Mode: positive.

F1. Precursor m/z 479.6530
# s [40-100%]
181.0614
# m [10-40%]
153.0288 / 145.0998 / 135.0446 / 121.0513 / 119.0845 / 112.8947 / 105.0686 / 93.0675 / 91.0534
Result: Low-mass fragments fit 121.0513 C5H5N4+. No formula scored well. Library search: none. Retention 7.5 min.

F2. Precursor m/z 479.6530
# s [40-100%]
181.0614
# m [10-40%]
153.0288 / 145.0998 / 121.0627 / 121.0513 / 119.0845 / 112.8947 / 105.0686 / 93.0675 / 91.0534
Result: Low-mass fragments fit 121.0513 C5H5N4+. No formula scored well. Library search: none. Retention 7.5 min.

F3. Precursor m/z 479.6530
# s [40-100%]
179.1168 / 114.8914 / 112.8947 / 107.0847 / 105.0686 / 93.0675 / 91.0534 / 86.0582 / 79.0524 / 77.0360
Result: No formula scored well. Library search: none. Retention 7.5 min.

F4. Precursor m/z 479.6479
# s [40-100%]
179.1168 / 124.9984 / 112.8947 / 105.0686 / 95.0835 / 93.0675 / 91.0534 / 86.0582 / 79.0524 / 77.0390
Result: Low-mass fragments fit 77.0390 C6H5+. No formula scored well. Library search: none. Retention 7.5 min.

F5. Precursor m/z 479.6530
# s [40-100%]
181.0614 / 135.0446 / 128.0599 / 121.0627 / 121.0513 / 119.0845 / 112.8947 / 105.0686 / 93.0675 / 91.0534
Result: Low-mass fragments fit 121.0513 C5H5N4+. No formula scored well. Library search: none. Retention 7.5 min.

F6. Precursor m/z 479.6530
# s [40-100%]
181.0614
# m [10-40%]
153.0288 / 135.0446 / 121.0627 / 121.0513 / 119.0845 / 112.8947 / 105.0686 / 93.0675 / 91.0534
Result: Low-mass fragments fit 121.0513 C5H5N4+. No formula scored well. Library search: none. Retention 7.5 min.

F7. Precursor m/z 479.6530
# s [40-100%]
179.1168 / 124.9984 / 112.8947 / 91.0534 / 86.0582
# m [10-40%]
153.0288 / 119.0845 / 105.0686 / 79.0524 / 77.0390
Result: Low-mass fragments fit 77.0390 C6H5+. No formula scored well. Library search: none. Retention 7.5 min.

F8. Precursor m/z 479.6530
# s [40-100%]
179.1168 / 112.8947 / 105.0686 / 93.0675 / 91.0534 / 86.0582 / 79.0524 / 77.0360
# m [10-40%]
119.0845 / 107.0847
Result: No formula scored well. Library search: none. Retention 7.4 min.

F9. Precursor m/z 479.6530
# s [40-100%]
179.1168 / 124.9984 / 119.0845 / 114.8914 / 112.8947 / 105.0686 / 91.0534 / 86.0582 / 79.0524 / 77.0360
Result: No formula scored well. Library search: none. Retention 7.5 min.

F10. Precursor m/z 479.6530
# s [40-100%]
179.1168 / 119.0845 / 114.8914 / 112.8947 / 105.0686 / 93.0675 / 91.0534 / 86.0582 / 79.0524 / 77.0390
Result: Low-mass fragments fit 77.0390 C6H5+. No formula scored well. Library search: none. Retention 7.4 min.

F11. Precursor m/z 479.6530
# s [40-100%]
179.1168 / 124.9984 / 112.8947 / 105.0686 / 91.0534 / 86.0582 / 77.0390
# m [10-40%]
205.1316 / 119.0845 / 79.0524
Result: Low-mass fragments fit 77.0390 C6H5+. No formula scored well. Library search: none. Retention 7.5 min.

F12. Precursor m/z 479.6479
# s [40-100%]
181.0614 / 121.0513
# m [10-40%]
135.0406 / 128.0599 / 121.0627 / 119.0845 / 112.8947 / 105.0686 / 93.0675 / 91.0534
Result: Low-mass fragments fit 121.0513 C5H5N4+. No formula scored well. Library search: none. Retention 7.5 min.

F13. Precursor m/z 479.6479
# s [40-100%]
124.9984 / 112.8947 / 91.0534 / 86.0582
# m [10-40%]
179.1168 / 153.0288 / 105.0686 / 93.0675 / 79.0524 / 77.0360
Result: No formula scored well. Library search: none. Retention 7.5 min.

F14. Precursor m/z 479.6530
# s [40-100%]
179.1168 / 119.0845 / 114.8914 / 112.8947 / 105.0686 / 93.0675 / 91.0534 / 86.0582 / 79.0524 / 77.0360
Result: No formula scored well. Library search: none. Retention 7.5 min.

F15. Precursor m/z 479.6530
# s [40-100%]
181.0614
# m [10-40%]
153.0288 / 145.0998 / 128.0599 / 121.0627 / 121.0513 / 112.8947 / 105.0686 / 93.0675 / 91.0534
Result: Low-mass fragments fit 121.0513 C5H5N4+. No formula scored well. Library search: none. Retention 7.5 min.

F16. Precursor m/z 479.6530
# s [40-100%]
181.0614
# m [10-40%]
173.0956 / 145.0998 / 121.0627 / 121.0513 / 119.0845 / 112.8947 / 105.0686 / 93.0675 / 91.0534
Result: Low-mass fragments fit 121.0513 C5H5N4+. No formula scored well. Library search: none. Retention 7.5 min.

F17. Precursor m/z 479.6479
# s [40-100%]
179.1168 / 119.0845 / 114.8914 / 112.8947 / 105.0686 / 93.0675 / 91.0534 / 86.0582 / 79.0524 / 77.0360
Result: No formula scored well. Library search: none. Retention 7.4 min.

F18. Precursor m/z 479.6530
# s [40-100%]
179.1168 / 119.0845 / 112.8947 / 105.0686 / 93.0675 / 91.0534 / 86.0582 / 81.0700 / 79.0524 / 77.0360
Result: Low-mass fragments fit 81.0700 C6H9+. No formula scored well. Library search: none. Retention 7.4 min.

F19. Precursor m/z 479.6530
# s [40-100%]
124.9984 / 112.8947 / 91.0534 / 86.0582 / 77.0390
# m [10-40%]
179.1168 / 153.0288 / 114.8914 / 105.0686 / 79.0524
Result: Low-mass fragments fit 77.0390 C6H5+. No formula scored well. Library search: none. Retention 7.5 min.

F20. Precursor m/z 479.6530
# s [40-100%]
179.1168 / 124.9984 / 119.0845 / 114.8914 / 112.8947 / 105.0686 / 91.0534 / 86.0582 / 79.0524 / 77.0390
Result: Low-mass fragments fit 77.0390 C6H5+. No formula scored well. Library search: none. Retention 7.5 min.

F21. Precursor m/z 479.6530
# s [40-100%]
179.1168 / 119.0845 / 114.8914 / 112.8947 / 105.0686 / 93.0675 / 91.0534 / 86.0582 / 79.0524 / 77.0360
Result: No formula scored well. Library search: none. Retention 7.5 min.

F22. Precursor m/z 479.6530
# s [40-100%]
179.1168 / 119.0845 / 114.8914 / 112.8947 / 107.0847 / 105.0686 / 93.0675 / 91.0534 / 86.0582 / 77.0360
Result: No formula scored well. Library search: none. Retention 7.4 min.

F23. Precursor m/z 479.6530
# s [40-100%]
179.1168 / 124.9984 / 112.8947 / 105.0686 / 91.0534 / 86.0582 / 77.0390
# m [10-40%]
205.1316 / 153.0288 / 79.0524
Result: Low-mass fragments fit 77.0390 C6H5+. No formula scored well. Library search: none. Retention 7.5 min.

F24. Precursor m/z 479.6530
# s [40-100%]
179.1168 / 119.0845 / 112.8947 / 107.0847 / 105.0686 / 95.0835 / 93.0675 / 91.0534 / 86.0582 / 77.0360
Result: No formula scored well. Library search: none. Retention 7.4 min.

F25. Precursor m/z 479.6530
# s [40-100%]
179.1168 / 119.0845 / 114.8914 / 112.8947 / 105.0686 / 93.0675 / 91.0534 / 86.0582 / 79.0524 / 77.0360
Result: No formula scored well. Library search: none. Retention 7.5 min.

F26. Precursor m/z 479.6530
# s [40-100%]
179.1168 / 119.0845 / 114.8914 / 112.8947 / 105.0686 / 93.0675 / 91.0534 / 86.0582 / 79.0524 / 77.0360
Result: No formula scored well. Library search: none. Retention 7.6 min.

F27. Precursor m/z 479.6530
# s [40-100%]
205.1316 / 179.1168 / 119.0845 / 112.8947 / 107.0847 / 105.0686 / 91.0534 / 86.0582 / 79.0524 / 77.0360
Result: No formula scored well. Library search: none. Retention 7.4 min.

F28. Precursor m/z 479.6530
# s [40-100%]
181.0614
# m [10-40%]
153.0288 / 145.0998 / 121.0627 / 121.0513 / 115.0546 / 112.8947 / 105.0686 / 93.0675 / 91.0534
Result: Low-mass fragments fit 121.0513 C5H5N4+, 115.0546 C9H7+. No formula scored well. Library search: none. Retention 7.5 min.

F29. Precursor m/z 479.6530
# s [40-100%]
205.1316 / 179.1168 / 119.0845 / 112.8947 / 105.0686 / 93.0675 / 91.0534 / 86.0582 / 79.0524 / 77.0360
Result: No formula scored well. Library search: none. Retention 7.4 min.

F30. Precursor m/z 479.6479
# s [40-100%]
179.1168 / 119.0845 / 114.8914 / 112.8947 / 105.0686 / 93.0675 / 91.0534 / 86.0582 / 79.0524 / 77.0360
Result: No formula scored well. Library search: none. Retention 7.4 min.

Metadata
Organism listed for the study: Water
Study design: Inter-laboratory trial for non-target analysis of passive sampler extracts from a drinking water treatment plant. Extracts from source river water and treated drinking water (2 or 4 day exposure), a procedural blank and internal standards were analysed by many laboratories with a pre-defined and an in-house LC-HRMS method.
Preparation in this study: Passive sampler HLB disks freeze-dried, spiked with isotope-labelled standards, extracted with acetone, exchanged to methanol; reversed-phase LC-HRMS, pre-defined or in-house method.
Material: drinking water passive sampler extract
Method: in-house method, reversed-phase LC-HRMS
